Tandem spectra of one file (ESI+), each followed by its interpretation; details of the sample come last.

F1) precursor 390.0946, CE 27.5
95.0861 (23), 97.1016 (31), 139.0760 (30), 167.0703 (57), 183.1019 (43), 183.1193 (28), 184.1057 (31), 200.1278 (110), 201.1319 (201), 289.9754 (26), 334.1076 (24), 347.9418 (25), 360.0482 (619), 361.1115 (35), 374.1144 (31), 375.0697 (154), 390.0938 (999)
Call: Best ion formula, uncertain: C20H17NNaO6+. Estimated probability 0.84.
Annotated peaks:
390.0938 C20H17NNaO6+ (precursor)
360.0482 C18H11NNaO6+ loss of C2H6
167.0703 C9H11O3+
139.0760 C8H11O2+

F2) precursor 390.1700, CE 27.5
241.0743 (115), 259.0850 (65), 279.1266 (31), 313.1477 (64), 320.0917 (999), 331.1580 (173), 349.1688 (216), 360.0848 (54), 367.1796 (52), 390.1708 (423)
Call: Likely formula C24H24NO4 ([M]+, ion C24H24NO4+). Estimated probability 0.76.
Annotated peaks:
390.1708 C24H24NO4+ (precursor)
349.1688 C22H23NO3+•
331.1580 C22H21NO2+•
320.0917 C19H14NO4+ loss of C5H10
241.0743 C14H11NO3+•
Candidates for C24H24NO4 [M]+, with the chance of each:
CCCCC[n+]1cc2c3c(ccc2c2c1-c1cc4c(cc1CC2)OCO4)OCO3 (in silico), p=0.11
none of these, p=0.89

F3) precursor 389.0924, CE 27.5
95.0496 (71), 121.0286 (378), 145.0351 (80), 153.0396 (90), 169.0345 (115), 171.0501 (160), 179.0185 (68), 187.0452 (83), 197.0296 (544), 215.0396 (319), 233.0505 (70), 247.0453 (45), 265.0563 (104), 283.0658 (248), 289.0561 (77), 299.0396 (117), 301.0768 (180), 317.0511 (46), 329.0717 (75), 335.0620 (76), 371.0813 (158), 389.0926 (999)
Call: Precursor loses H2O to 371.0813, 3 H2O to 335.0620, C2H4O2 to 329.0717. Low-mass fragments fit 95.0496 C6H7O+. Formula: undetermined. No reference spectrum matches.

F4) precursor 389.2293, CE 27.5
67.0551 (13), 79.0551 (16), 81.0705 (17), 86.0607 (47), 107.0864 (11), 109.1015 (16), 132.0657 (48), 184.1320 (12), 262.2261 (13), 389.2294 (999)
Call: Low-mass fragments fit 132.0657 C5H10NO3+, 109.1015 C8H13+, 86.0607 C4H8NO+, 81.0705 C6H9+. Formula: undetermined. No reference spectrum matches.

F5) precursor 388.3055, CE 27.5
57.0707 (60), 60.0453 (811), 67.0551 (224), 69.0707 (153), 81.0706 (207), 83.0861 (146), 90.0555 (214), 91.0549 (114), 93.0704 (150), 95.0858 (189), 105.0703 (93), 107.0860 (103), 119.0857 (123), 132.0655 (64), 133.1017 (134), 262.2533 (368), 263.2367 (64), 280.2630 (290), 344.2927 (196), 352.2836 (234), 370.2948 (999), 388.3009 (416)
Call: Likely formula C21H41NO5 ([M+H]+, ion C21H42NO5+). Estimated probability 0.94.
Annotated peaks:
370.2948 C21H40NO4+ loss of H2O
352.2836 C21H38NO3+ loss of 2 H2O
280.2630 C18H34NO+ loss of C3H8O4
263.2367 C18H31O+ loss of C3H11NO4
262.2533 C18H32N+ loss of C3H10O5
133.1017 C10H13+
132.0655 C5H10NO3+
119.0857 C9H11+
107.0860 C8H11+
105.0703 C8H9+
95.0858 C7H11+
93.0704 C7H9+
91.0549 C7H7+
90.0555 C3H8NO2+
83.0861 C6H11+
81.0706 C6H9+
69.0707 C5H9+
67.0551 C5H7+
60.0453 C2H6NO+
57.0707 C4H9+

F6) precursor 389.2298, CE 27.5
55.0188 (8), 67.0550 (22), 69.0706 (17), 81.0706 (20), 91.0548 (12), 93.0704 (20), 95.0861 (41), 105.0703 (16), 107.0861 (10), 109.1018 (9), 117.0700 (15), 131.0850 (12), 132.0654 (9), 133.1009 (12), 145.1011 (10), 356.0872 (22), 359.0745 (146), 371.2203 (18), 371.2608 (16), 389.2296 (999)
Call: Best ion formula, uncertain: C21H34NaO5+.

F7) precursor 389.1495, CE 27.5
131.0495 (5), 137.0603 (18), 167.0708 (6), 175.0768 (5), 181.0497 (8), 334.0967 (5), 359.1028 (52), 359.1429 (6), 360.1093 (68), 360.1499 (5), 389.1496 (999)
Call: Best ion formula, uncertain: C23H21N2O4+. Estimated probability 0.81.
Annotated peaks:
389.1496 C23H21N2O4+ (precursor)
360.1093 C21H16N2O4+•
359.1028 C21H15N2O4+ loss of C2H6
181.0497 C9H9O4+
167.0708 C9H11O3+
137.0603 C8H9O2+
131.0495 C9H7O+
Candidates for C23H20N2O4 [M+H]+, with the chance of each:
CCC1(O)C(=O)CCc2c1cc1n(c2=O)Cc2cc3c4c(ccc3nc2-1)OCC4, p=0.42
CCC1(O)C(=O)CCc2c1cc1n(c2=O)Cc2cc3cc4c(cc3nc2-1)CCO4, p=0.08
CCOc1cccc(C=Nc2ccc(O)c(-c3nc4cc(C)ccc4o3)c2)c1O, p=0.06
none of these, p=0.44

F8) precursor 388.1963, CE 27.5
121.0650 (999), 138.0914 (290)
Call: Best ion formula, uncertain: C18H30NO8+. Estimated probability 0.53.
Annotated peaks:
138.0914 C8H12NO+
121.0650 C8H9O+

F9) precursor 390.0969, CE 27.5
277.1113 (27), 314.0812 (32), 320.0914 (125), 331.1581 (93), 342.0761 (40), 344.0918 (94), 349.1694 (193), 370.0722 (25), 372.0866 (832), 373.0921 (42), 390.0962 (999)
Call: Best ion formula, uncertain: C22H16NO6+. Estimated probability 0.64.
Annotated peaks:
390.0962 C22H16NO6+ (precursor)
372.0866 C22H14NO5+ loss of H2O
344.0918 C21H14NO4+ loss of CH2O2
342.0761 C21H12NO4+ loss of CH4O2
320.0914 C19H14NO4+ loss of C3H2O2
Candidates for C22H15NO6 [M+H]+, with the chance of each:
Bhimamycin D, CC(=O)c1c2c(c(C)n1-c1ccccc1C(=O)O)C(=O)c1c(O)cccc1C2=O, p=0.14
COc1ccc(Oc2ccc(N3C(=O)c4ccc(C(=O)O)cc4C3=O)cc2)cc1, p=0.04
none of these, p=0.82

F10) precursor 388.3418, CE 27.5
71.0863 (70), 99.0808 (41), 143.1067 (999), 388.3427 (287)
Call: Tentatively 2-hexanoyloxyethyl tetradecanoate, CCCCCCCCCCCCCC(=O)OCCOC(=O)CCCCC or a related isomer (C22H42O4, [M+NH4]+). Likely class: Fatty Acyls. Estimated probability 0.51.
Annotated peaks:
388.3427 C22H46NO4+ (precursor)
143.1067 C8H15O2+
99.0808 C6H11O+
71.0863 C5H11+
Candidates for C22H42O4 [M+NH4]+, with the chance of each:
2-hexanoyloxyethyl tetradecanoate, CCCCCCCCCCCCCC(=O)OCCOC(=O)CCCCC, p=0.41
none of these, p=0.59

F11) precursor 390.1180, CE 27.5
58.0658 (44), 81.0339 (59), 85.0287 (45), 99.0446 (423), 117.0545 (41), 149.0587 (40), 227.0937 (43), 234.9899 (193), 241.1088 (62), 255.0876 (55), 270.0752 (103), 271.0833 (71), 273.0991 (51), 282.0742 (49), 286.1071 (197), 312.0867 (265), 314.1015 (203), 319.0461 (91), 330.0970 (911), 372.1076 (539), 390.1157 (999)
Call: Precursor loses H2O to 372.1076, C2H4O2 to 330.0970. Low-mass fragments fit 99.0446 C5H7O2+, 81.0339 C5H5O+. Formula: undetermined. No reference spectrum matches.

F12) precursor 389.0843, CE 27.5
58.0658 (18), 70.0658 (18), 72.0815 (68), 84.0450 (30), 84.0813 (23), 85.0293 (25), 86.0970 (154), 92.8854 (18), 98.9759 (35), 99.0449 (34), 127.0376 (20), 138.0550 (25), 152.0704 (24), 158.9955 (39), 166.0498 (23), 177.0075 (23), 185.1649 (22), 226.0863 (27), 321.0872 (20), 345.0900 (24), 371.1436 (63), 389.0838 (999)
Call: Low-mass fragments fit 138.0550 C7H8NO2+, 86.0970 C5H12N+, 84.0813 C5H10N+, 84.0450 C4H6NO+, 72.0815 C4H10N+, 70.0658 C4H8N+, 58.0658 C3H8N+. Often a marker: 86.0970 (leucine or isoleucine immonium), 84.0450 (glutamate or glutamine fragment); isomers are possible. Formula: undetermined. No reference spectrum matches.

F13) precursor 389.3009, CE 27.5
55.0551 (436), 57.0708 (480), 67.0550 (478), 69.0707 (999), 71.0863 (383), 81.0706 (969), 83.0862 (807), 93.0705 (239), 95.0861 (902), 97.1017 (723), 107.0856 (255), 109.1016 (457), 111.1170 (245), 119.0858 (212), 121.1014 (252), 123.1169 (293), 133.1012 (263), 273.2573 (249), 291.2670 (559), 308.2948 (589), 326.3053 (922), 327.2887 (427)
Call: Low-mass fragments fit 133.1012 C10H13+, 123.1169 C9H15+, 121.1014 C9H13+, 119.0858 C9H11+, 111.1170 C8H15+, 109.1016 C8H13+, 107.0856 C8H11+, 97.1017 C7H13+, 95.0861 C7H11+, 93.0705 C7H9+, 83.0862 C6H11+, 81.0706 C6H9+, 67.0550 C5H7+. Formula: undetermined. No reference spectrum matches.

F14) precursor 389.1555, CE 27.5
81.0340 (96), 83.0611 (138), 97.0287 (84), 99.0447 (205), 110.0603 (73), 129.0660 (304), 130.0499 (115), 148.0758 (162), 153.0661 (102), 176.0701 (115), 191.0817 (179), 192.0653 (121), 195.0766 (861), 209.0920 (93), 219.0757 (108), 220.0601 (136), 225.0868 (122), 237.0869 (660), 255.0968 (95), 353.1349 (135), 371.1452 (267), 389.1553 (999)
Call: Precursor loses H2O to 371.1452, 2 H2O to 353.1349, C6H12O6 to 209.0920. Formula candidates: C16H25N2O9+, score 0.89. If right, neutral C16H24N2O9, [M+H]+. Assuming C16H25N2O9+: main product ions: 371.1452 C16H23N2O8+, 353.1349 C16H21N2O7+, 255.0968 C11H15N2O5+, 237.0869 C11H13N2O4+, 225.0868 C10H13N2O4+, 209.0920 C10H13N2O3+, 195.0766 C9H11N2O3+, 192.0653 C10H10NO3+, 191.0817 C10H11N2O2+, 176.0701 C10H10NO2+, 153.0661 C7H9N2O2+, 148.0758 C9H10NO+, 130.0499 C5H8NO3+, 129.0660 C5H9N2O2+, 110.0603 C6H8NO+, 99.0447 C5H7O2+, 97.0287 C5H5O2+, 83.0611 C4H7N2+, 81.0340 C5H5O+. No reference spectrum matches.

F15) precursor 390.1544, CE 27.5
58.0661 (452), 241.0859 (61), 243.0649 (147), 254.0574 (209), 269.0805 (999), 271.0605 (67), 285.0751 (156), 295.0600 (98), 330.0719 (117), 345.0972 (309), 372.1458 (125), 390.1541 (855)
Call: Likely formula C20H23NO7 ([M+H]+, ion C20H24NO7+). Likely class: Naphthofurans. Estimated probability 0.88.
Annotated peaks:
390.1541 C20H24NO7+ (precursor)
372.1458 C20H22NO6+ loss of H2O
345.0972 C18H17O7+ loss of C2H7N
295.0600 C17H11O5+ loss of C3H13NO2
285.0751 C16H13O5+ loss of C4H11NO2
271.0605 C15H11O5+ loss of C5H13NO2
269.0805 C16H13O4+ loss of C4H11NO3
254.0574 C15H10O4+•
243.0649 C14H11O4+ loss of C6H13NO3
241.0859 C15H13O3+ loss of C5H11NO4
58.0661 C3H8N+

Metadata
Study organism: Coptis chinensis
MS platform: Q Exactive
Data set: Reference metabolome of Coptis chinensis, several tissues, redundant spectra removed
